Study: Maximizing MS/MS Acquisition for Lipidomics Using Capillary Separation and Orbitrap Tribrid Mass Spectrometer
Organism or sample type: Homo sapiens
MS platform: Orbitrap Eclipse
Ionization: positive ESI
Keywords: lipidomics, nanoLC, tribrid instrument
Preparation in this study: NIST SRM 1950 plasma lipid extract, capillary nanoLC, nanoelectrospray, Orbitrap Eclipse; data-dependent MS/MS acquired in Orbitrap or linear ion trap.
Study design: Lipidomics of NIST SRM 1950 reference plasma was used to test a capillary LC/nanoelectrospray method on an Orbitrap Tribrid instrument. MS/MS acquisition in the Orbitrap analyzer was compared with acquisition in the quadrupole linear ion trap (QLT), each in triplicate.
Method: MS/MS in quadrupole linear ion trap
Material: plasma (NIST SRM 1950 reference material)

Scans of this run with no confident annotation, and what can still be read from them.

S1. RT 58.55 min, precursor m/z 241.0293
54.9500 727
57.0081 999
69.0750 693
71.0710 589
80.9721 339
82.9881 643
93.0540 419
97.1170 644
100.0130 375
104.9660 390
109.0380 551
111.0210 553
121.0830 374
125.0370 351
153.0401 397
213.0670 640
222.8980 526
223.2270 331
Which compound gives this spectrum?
Ion formula probably C12H10NaO2S+. Another ion of the same compound would help confirm this. Much of the strong signal is not assigned to this ion.

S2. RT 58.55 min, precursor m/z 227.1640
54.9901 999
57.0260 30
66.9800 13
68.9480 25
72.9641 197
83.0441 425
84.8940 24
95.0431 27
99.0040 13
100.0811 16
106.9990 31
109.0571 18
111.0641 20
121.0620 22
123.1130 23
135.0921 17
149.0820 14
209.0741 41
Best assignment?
Ion formula C13H23O3+; adduct and structure open. A better scan would help confirm this. Much of the strong signal is not assigned to this ion.

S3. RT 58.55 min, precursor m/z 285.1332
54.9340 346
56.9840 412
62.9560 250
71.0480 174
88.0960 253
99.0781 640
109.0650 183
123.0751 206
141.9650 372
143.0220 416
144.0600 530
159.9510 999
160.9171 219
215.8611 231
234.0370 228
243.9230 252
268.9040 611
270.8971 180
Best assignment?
Ion formula probably C14H21O6+. The call may need more than this one scan. Much of the strong signal is not assigned to this ion.

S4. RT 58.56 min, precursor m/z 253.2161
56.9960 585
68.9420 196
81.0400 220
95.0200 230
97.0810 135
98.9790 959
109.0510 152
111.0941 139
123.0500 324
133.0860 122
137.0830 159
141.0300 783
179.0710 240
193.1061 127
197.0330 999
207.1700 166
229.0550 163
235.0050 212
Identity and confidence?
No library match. No confident formula.

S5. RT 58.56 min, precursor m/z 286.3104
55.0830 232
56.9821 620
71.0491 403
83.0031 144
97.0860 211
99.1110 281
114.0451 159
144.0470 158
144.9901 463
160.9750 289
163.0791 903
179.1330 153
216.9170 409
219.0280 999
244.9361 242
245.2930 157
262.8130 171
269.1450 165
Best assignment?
Ion formula probably C18H40NO+. Much of the strong signal is not assigned to this ion.

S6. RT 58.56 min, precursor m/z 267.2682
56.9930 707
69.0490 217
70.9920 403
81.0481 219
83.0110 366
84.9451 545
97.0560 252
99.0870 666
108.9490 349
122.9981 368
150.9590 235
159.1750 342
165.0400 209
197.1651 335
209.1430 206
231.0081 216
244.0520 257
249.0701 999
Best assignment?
Ion formula probably C18H35O+. Much of the strong signal is not assigned to this ion.

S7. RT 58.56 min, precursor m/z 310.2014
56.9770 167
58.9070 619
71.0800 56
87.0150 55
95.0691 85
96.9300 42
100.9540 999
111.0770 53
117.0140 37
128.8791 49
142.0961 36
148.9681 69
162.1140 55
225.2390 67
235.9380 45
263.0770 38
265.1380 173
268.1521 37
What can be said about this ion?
Ion formula probably C17H28NO4+. Much of the strong signal is not assigned to this ion.

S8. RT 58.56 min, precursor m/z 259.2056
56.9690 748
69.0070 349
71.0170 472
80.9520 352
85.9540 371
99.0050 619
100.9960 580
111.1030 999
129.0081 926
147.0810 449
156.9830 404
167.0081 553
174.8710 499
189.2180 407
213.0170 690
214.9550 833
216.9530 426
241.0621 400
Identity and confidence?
Ion formula probably C18H27O+. Much of the strong signal is not assigned to this ion.

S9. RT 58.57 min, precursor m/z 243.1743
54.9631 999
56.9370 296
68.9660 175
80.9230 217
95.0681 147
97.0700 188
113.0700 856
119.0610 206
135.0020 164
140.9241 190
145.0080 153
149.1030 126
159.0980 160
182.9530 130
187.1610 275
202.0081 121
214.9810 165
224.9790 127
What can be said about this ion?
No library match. No confident formula.

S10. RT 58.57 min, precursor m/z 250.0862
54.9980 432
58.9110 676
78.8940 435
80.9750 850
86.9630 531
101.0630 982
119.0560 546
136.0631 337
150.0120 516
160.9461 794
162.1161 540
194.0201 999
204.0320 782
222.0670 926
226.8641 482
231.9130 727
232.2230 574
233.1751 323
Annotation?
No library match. No confident formula.

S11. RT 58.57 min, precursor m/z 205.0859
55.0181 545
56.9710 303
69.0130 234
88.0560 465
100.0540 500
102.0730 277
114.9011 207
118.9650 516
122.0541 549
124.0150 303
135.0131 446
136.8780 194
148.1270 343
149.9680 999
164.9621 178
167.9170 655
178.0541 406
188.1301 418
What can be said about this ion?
Ion formula probably C12H13O3+. Much of the strong signal is not assigned to this ion.

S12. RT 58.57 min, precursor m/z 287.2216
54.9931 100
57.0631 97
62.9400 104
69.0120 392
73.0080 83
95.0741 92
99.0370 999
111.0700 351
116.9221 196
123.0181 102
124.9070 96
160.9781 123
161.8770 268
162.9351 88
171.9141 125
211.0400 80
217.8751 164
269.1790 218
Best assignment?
Ion formula probably C16H31O4+. A better scan would help confirm this. Much of the strong signal is not assigned to this ion.

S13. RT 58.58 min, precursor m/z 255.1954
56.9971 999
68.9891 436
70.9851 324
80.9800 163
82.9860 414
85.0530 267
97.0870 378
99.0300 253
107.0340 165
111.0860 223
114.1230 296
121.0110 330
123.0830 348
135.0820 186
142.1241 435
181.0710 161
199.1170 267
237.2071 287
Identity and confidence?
Ion formula C15H27O3+; adduct and structure open. Much of the strong signal is not assigned to this ion.

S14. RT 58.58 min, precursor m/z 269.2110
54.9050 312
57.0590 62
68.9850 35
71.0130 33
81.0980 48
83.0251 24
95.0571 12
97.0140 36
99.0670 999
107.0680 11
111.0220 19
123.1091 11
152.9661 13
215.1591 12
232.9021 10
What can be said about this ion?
Ion formula probably C16H29O3+. Another ion of the same compound would help confirm this. Much of the strong signal is not assigned to this ion.

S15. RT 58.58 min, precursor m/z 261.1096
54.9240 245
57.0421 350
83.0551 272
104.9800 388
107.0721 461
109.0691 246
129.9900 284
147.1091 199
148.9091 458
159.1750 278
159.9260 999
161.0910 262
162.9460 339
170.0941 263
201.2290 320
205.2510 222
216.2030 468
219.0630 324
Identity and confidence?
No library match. No confident formula. Mass differences fit C3H6 to 219.0630.

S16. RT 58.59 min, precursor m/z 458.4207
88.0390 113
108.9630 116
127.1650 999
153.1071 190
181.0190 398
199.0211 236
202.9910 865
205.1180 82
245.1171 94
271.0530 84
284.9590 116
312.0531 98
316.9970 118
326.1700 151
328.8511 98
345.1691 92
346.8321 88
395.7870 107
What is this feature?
Ion formula probably C27H56NO4+. Much of the strong signal is not assigned to this ion.

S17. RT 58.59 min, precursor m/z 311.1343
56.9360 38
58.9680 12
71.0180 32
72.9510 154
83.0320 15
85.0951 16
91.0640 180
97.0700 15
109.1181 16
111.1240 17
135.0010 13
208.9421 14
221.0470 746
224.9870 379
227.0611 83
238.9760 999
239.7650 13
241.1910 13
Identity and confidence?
Likely siloxane background ion. A better scan would help confirm this.

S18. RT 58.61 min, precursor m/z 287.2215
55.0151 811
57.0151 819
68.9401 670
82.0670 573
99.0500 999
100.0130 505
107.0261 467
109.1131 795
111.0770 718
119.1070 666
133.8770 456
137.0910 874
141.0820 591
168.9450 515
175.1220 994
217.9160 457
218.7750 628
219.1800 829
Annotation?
Ion formula probably C16H31O4+. Much of the strong signal is not assigned to this ion.

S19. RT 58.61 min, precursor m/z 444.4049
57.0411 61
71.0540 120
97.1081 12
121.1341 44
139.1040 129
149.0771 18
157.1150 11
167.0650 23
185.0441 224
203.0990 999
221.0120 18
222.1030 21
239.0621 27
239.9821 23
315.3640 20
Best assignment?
Ion formula C26H54NO4+; adduct and structure open. A better scan would help confirm this. Much of the strong signal is not assigned to this ion.

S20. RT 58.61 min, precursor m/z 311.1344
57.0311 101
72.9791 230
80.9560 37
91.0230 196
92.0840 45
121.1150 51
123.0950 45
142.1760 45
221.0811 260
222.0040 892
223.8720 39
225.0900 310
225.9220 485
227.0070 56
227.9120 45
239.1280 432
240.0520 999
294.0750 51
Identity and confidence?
Likely siloxane background ion. A better scan would help confirm this.

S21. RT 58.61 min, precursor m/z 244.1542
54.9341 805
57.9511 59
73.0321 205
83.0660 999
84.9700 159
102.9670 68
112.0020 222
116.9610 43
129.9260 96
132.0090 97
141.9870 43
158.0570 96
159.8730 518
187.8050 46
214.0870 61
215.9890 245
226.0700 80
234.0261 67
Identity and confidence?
Ion formula probably C12H22NO4+. Much of the strong signal is not assigned to this ion.

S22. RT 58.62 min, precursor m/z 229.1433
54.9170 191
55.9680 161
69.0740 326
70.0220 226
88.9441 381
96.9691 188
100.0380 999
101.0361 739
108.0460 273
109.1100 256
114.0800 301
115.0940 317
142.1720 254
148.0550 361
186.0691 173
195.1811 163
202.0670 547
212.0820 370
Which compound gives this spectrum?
Ion formula probably C12H21O4+. Another ion of the same compound would help confirm this. Much of the strong signal is not assigned to this ion.

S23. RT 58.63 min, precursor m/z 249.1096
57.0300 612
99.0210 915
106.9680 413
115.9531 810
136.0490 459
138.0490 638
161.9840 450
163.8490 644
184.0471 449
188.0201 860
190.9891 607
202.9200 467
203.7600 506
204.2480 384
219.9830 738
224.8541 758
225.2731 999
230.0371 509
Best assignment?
Ion formula C12H18NaO4+; adduct and structure open. Another ion of the same compound would help confirm this.

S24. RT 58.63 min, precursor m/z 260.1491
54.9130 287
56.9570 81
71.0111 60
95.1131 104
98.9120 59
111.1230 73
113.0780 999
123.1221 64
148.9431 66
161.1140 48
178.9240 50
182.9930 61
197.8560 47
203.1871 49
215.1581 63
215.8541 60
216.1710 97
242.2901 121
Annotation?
Ion formula probably C12H22NO5+. Much of the strong signal is not assigned to this ion.

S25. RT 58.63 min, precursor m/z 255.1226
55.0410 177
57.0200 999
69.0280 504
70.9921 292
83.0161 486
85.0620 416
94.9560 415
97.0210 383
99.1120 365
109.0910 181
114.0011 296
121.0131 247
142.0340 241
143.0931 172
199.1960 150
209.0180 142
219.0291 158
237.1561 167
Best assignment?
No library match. No confident formula.
